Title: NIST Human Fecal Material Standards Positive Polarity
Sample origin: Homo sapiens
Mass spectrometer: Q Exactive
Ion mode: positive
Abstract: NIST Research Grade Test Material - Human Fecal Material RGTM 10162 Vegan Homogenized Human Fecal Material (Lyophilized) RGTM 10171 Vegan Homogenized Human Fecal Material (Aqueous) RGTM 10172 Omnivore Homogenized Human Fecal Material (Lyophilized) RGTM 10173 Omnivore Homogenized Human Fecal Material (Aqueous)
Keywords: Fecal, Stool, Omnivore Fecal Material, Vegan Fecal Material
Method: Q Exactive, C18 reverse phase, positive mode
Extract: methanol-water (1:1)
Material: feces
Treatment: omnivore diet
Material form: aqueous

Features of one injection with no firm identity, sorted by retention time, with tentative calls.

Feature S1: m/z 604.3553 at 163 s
69.0340;13.8 (C4H5O+)
70.0655;17.1
72.0812;10.4
73.0288;6.7 (C3H5O2+)
83.0494;7.9 (C5H7O+)
84.0446;4.6
84.0809;11.6
86.0967;17.7
87.0442;31.9 (C4H7O2+)
89.0599;100.0 (C4H9O2+)
90.0631;4.4
99.0442;28.1 (C5H7O2+)
111.0443;15.5 (C6H7O2+)
125.0600;8.3 (C7H9O2+)
129.1026;4.8
130.0867;4.1
131.0709;5.9 (C6H11O3+)
133.0863;56.1 (C6H13O3+)
137.0603;4.2 (C8H9O2+)
155.0705;14.7 (C8H11O3+)
173.0812;7.4 (C8H13O4+)
175.0970;4.5 (C8H15O4+)
177.1125;8.6 (C8H17O4+)
201.1239;4.6
287.1487;4.1 (C14H23O6+)
ID: C26H54NO14+; most likely C26H50O14 as [M+NH4]+. No structure assigned. Confidence 0.88.
Ranked candidates for C26H50O14 [M+NH4]+: OCCOCCOCCOCCOCCOC1COC2C(OCCOCCOCCOCCOCCO)COC12 (in silico) (11%) | OCCOCCOCCOCCOCCOCCOC1COC2C(OCCOCCOCCOCCO)COC12 (in silico) (4%) | other (85%)

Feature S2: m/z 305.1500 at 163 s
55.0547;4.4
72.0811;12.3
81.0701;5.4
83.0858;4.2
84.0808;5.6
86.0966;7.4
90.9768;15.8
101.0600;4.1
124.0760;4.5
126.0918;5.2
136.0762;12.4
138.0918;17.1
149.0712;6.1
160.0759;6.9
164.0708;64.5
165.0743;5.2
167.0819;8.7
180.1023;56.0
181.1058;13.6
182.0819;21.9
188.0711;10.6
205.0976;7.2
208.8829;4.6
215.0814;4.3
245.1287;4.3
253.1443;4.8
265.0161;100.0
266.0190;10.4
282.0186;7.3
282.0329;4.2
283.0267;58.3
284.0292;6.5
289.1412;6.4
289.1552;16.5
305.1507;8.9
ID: Ion formula probably C16H21N2O4+. A better scan would help confirm this.

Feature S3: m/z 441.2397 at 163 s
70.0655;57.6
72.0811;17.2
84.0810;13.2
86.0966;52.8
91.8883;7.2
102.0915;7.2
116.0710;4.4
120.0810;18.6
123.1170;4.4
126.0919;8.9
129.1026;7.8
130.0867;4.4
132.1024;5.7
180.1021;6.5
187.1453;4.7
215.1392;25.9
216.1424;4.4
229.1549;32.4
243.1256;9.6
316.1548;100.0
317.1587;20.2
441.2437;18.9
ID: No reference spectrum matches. Candidate ion formulas, none certain: C25H33N2O5+ 0.33. Low-mass fragments fit 132.1024 C6H14NO2+, 129.1026 C6H13N2O+, 126.0919 C7H12NO+, 120.0810 C8H10N+, 102.0915 C5H12NO+, 86.0966 C5H12N+, 84.0810 C5H10N+, 72.0811 C4H10N+, 70.0655 C4H8N+.

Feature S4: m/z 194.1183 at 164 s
55.0548;15.1 (C4H7+)
69.0703;9.6 (C5H9+)
72.0812;8.8 (C4H10N+)
81.0701;7.3 (C6H9+)
86.0966;7.9 (C5H12N+)
93.0700;10.3 (C7H9+)
97.1014;17.6 (C7H13+ loss of C4H3NO2)
98.0602;29.8 (C5H8NO+ loss of C6H8O)
107.0857;5.5 (C8H11+ loss of C3H5NO2)
108.0811;10.1 (C7H10N+ loss of C4H6O2)
113.9640;6.8
121.1014;4.8 (C9H13+ loss of C2H3NO2)
123.0444;18.4 (C7H7O2+ loss of C4H9N)
124.0477;6.7
124.0762;5.3 (C7H10NO+ loss of C4H6O)
124.1124;20.5 (C8H14N+ loss of C3H2O2)
125.9645;6.1
126.1281;10.9
131.9513;6.7
133.1017;7.6 (C10H13+ loss of CH3NO2)
135.0444;14.7 (C8H7O2+ loss of C3H9N)
135.1172;6.2 (C10H15+ loss of CHNO2)
138.1282;39.6 (C9H16N+ loss of C2O2)
139.1315;4.8
149.0601;25.3 (C9H9O2+ loss of C2H7N)
149.0964;4.6 (C10H13O+ loss of CH3NO)
149.9618;5.2
150.0634;14.8
152.1073;13.7 (C9H14NO+ loss of C2H2O)
165.0914;11.9 (C10H13O2+ loss of CH3N)
166.0947;7.0
166.1230;55.9 (C10H16NO+ loss of CO)
167.1263;6.3
170.9142;4.9
172.9780;6.6
194.1182;100.0 (C11H16NO2+ precursor)
ID: Ion formula probably C11H16NO2+. Confidence 0.72.

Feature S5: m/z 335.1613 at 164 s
70.0656;19.4 (C4H8N+)
72.0811;12.4 (C4H10N+)
84.0810;36.1 (C5H10N+)
86.0603;13.2 (C4H8NO+)
86.0966;81.1 (C5H12N+)
94.0653;15.1 (C6H8N+)
98.0603;9.1 (C5H8NO+)
120.0814;22.5 (C8H10N+)
124.0762;41.6 (C7H10NO+)
126.0917;9.4 (C7H12NO+)
129.1026;28.5 (C6H13N2O+)
138.0919;12.6 (C8H12NO+)
144.0659;14.2 (C6H10NO3+)
148.0761;38.2 (C9H10NO+)
157.1337;32.3 (C8H17N2O+)
166.0866;87.9 (C9H12NO2+)
168.1020;9.4 (C9H14NO2+)
188.0687;19.6
194.0819;100.0 (C10H12NO3+)
195.0851;9.1
196.0977;12.8 (C10H14NO3+)
214.1079;15.2 (C10H16NO4+)
219.1496;25.5 (C13H19N2O+)
249.0437;9.0
257.1289;10.0 (C15H17N2O2+ loss of C2H6O3)
267.0544;51.1
273.1604;9.8 (C16H21N2O2+ loss of CH2O3)
275.1395;15.4 (C15H19N2O3+ loss of C2H4O2)
285.0652;10.9
289.1547;19.9 (C16H21N2O3+ loss of CH2O2)
290.1862;13.5
295.1654;8.9
302.1495;23.3
303.1542;11.1
317.1502;27.4 (C17H21N2O4+ loss of H2O)
335.1611;28.1 (C17H23N2O5+ precursor)
ID: Ion formula probably C17H23N2O5+. Confidence 0.78.

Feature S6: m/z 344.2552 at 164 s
72.0811;59.3 (C4H10N+)
86.0966;100.0 (C5H12N+)
87.0999;6.0
132.1023;4.5 (C6H14NO2+)
173.1290;5.5 (C8H17N2O2+)
185.1654;77.8 (C10H21N2O+)
186.1687;10.2
199.1812;5.7 (C11H23N2O+)
213.1602;31.9 (C11H21N2O2+)
214.1638;4.6
245.1863;9.5 (C12H25N2O3+ loss of C5H9NO)
ID: Tentatively Val-Leu-Ile, CCC(C)C(NC(=O)C(CC(C)C)NC(=O)C(N)C(C)C)C(=O)O or a related isomer (C17H33N3O4, [M+H]+). Confidence 0.52.
Ranked candidates for C17H33N3O4 [M+H]+: Val-Ile-Ile, CCC(C)C(NC(=O)C(NC(=O)C(N)C(C)C)C(C)CC)C(=O)O (6%) | Val-Ile-Leu, CCC(C)C(NC(=O)C(N)C(C)C)C(=O)NC(CC(C)C)C(=O)O (4%) | Val-Leu-Ile, CCC(C)C(NC(=O)C(CC(C)C)NC(=O)C(N)C(C)C)C(=O)O (3%) | other (87%)

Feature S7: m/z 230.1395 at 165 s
55.0548;7.2 (C4H7+)
70.0655;3.4 (C4H8N+)
71.0495;3.5 (C4H7O+)
72.0811;9.9 (C4H10N+)
81.0701;7.3 (C6H9+)
83.0857;5.9 (C6H11+)
84.0810;3.3 (C5H10N+)
86.0966;14.0 (C5H12N+)
91.8874;3.3
93.0700;4.7 (C7H9+)
95.0856;3.8 (C7H11+)
97.0649;3.4 (C6H9O+)
98.0602;4.5 (C5H8NO+)
120.0811;3.4 (C8H10N+)
123.1171;3.2 (C9H15+)
124.0873;9.4
124.1125;6.9 (C8H14N+)
126.0917;27.9 (C7H12NO+)
126.1281;6.1 (C8H16N+)
133.1016;8.7 (C10H13+ loss of CH7NO4)
135.1174;4.0 (C10H15+ loss of CH5NO4)
138.1281;9.5 (C9H16N+ loss of C2H4O4)
149.0964;8.1 (C10H13O+ loss of CH7NO3)
152.1073;8.4 (C9H14NO+ loss of C2H6O3)
166.1228;10.2 (C10H16NO+ loss of CH2O2 + H2O)
167.1071;4.1 (C10H15O2+ loss of CH5NO2)
177.1277;4.8
184.0761;3.5
185.0710;3.9
186.0919;67.8
194.1182;74.1 (C11H16NO2+ loss of 2 H2O)
195.1214;8.7
204.1018;3.3
212.1285;27.4 (C11H18NO3+ loss of H2O)
213.0660;4.5
230.1402;100.0 (C11H20NO4+ precursor)
ID: C11H20NO4+; most likely C11H19NO4 as [M+H]+. No structure assigned. A better scan would help confirm this. Confidence 0.79.

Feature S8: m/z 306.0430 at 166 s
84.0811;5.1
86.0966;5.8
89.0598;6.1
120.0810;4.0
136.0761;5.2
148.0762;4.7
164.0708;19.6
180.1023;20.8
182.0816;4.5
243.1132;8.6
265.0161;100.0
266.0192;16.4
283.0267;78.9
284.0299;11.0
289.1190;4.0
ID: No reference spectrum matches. No formula scored well. Low-mass fragments fit 136.0761 C8H10NO+, 89.0598 C4H9O2+, 86.0966 C5H12N+, 84.0811 C5H10N+.

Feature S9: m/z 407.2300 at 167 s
69.0703;5.1 (C5H9+)
70.0655;11.5 (C4H8N+)
72.0812;10.0 (C4H10N+)
83.0606;16.3 (C4H7N2+)
84.0446;17.7 (C4H6NO+)
84.0810;10.4 (C5H10N+)
86.0966;100.0 (C5H12N+)
87.0442;4.8 (C4H7O2+)
87.1000;6.3
89.0598;5.5
91.8873;6.0
101.0712;6.1 (C4H9N2O+)
120.0811;76.8 (C8H10N+)
121.0844;5.1
129.0662;7.3 (C5H9N2O2+)
132.1024;34.1 (C6H14NO2+)
136.0761;5.0 (C8H10NO+)
141.0665;4.7 (C6H9N2O2+)
166.0866;54.2 (C9H12NO2+)
167.0903;5.0
180.1024;5.1 (C10H14NO2+)
186.0919;7.5 (C12H12NO+)
196.1451;34.3 (C10H18N3O+)
197.1291;22.7 (C10H17N2O2+)
214.1553;13.6 (C10H20N3O2+)
215.1397;18.5 (C10H19N2O3+)
224.1395;14.5 (C11H18N3O2+)
225.1243;4.9 (C11H17N2O3+)
230.1289;8.5 (C13H16N3O+)
231.1131;30.9 (C13H15N2O2+)
242.1502;5.6 (C11H20N3O3+)
243.1341;10.5 (C11H19N2O4+)
249.1243;9.9 (C13H17N2O3+)
277.1188;5.6 (C14H17N2O4+)
292.2024;4.7 (C16H26N3O2+)
389.2187;11.4 (C20H29N4O4+ loss of H2O)
ID: Tentatively Gln-Ile-Phe, CCC(C)C(NC(=O)C(N)CCC(N)=O)C(=O)NC(Cc1ccccc1)C(=O)O or a related isomer (C20H30N4O5, [M+H]+). Confidence 0.52.
Ranked candidates for C20H30N4O5 [M+H]+: Gln-Ile-Phe, CCC(C)C(NC(=O)C(N)CCC(N)=O)C(=O)NC(Cc1ccccc1)C(=O)O (26%) | Gln-Leu-Phe, CC(C)CC(NC(=O)C(N)CCC(N)=O)C(=O)NC(Cc1ccccc1)C(=O)O (8%) | other (66%)

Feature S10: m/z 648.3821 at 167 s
60.0450;5.0
69.0340;20.1 (C4H5O+)
70.0656;32.0
72.0812;12.8
84.0448;7.9
84.0812;16.2
86.0967;36.2
87.0443;41.6 (C4H7O2+)
88.0476;5.0
89.0599;100.0 (C4H9O2+)
91.8872;5.6
95.0494;7.5 (C6H7O+)
97.0287;7.7 (C5H5O2+)
99.0444;24.7 (C5H7O2+)
109.0872;5.3
110.0719;9.8
111.0445;21.3 (C6H7O2+)
120.0813;17.5
125.0603;9.2 (C7H9O2+)
129.1028;16.7
133.0864;60.3 (C6H13O3+)
136.0763;11.3
143.9820;5.4
155.0707;29.0 (C8H11O3+)
173.0817;14.3 (C8H13O4+)
176.8664;6.0
177.1124;11.7 (C8H17O4+)
213.7918;6.0
254.1391;5.6 (C13H20NO4+)
263.8405;5.3
279.1294;5.4
285.1081;6.0
513.4097;6.7
557.3375;6.4
607.2286;6.2
619.3000;7.4
ID: Ion formula probably C28H58NO15+. Confidence 0.88.

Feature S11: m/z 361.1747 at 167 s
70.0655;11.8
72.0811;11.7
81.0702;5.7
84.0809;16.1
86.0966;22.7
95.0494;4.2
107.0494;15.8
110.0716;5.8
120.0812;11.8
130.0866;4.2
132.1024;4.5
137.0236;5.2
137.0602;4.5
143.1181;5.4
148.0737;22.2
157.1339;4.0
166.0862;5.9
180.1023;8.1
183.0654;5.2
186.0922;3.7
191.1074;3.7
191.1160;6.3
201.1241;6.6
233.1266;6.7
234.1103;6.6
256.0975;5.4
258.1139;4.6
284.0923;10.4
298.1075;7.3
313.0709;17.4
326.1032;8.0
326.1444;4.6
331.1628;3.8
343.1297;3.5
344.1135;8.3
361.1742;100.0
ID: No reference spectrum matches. No formula scored well. Low-mass fragments fit 157.1339 C8H17N2O+, 143.1181 C7H15N2O+, 137.0602 C8H9O2+, 132.1024 C6H14NO2+, 130.0866 C6H12NO2+, 120.0812 C8H10N+, 110.0716 C5H8N3+, 107.0494 C7H7O+, 95.0494 C6H7O+, 86.0966 C5H12N+, 84.0809 C5H10N+, 81.0702 C6H9+, 72.0811 C4H10N+, 70.0655 C4H8N+.

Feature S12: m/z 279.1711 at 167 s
72.0812;38.8 (C4H10N+)
120.0811;100.0 (C8H10N+)
121.0844;9.1
132.1024;24.4 (C6H14NO2+)
180.1024;30.3 (C10H14NO2+ loss of C5H9NO)
219.1496;4.3 (C13H19N2O+ loss of C2H4O2)
279.1707;7.2 (C15H23N2O3+ precursor)
ID: C15H23N2O3+; most likely C15H22N2O3 as [M+H]+. No structure assigned. Class: Carboxylic acids and derivatives. Confidence 0.99.
Ranked candidates for C15H22N2O3 [M+H]+: COC(=O)C(Cc1ccccc1)NC(=O)C(N)C(C)C (20%) | other (80%)

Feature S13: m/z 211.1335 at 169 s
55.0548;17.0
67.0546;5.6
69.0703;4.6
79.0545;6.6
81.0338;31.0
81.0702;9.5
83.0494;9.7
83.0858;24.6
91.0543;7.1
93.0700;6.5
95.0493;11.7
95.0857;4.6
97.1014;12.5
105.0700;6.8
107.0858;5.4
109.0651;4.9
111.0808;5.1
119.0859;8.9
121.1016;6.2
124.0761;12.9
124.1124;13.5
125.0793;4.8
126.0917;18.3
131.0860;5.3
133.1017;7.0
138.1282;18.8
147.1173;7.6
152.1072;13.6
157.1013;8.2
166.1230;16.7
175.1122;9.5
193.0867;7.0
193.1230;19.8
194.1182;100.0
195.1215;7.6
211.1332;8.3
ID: C12H19O3+; most likely C12H18O3 as [M+H]+. No structure assigned. Much of the strong signal is not assigned to this ion.

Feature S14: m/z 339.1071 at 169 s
55.0549;16.4 (C4H7+)
70.0657;11.0 (C4H8N+)
83.0494;6.2 (C5H7O+)
83.0858;30.3 (C6H11+)
84.0812;12.1 (C5H10N+)
86.0603;37.3 (C4H8NO+)
89.0600;10.3
91.8888;5.8
97.0650;5.9 (C6H9O+)
102.0917;9.9 (C5H12NO+)
116.0712;6.1 (C5H10NO2+)
120.0814;11.3 (C8H10N+)
124.0762;13.4 (C7H10NO+)
126.0555;10.0 (C6H8NO2+)
126.0917;97.3 (C7H12NO+)
128.0711;7.0 (C6H10NO2+)
130.0870;11.4 (C6H12NO2+)
133.0866;7.3
136.0766;6.7 (C8H10NO+)
138.0920;6.9 (C8H12NO+)
150.0555;6.8 (C8H8NO2+)
152.0712;14.1 (C8H10NO2+)
164.0708;22.8 (C9H10NO2+)
182.0819;9.1 (C9H12NO3+)
194.1189;6.4
196.0975;100.0 (C10H14NO3+)
197.1015;13.5
212.1285;25.5
214.1079;94.7
215.1113;16.2
220.1340;7.3
289.1551;10.1
294.1708;11.8
307.0807;97.1 (C14H12N4NaO3+ loss of CH4O)
308.0849;22.0
322.1660;5.7
ID: C15H16N4NaO4+; most likely C15H16N4O4 as [M+Na]+. No structure assigned. Class: Pteridines and derivatives. This ion alone may not settle the call. Confidence 0.90.

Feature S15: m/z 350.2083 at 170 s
86.0966;10.0 (C5H12N+)
120.0811;100.0 (C8H10N+)
121.0844;9.1
133.0653;4.2 (C9H9O+)
164.0709;5.8 (C9H10NO2+)
191.1184;60.7 (C11H15N2O+)
192.1218;8.1
219.1131;14.7 (C12H15N2O2+)
ID: Tentatively Ala-Phe-Ile, CCC(C)C(NC(=O)C(Cc1ccccc1)NC(=O)C(C)N)C(=O)O or a related isomer (C18H27N3O4, [M+H]+). Confidence 0.50.
